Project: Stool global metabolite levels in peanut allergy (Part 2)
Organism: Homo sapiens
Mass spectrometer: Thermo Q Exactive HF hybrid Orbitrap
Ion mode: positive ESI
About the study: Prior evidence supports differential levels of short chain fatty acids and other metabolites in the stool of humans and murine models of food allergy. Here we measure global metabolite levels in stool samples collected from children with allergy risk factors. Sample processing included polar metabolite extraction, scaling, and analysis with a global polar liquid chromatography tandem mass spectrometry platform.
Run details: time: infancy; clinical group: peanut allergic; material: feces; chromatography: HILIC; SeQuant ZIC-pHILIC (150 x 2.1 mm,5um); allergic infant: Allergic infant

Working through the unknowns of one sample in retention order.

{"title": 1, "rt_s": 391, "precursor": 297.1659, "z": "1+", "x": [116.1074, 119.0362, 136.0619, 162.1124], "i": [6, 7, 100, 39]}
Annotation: Ion formula probably C11H25N2O7+. This ion alone may not settle the call.

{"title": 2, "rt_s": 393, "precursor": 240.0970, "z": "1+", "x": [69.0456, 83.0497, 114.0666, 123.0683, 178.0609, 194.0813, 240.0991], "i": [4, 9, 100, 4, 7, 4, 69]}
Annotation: Low-mass fragments fit 83.0497 C5H7O+. Candidate ion formulas, none certain: C10H14N3O4+ 0.29. The spectrum may be mixed.

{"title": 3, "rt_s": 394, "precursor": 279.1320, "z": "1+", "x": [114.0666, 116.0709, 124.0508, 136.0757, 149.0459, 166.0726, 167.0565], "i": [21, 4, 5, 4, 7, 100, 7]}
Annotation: Ion formula probably C12H20N2NaO4+. Likely class: Carboxylic acids and derivatives. This ion alone may not settle the call.
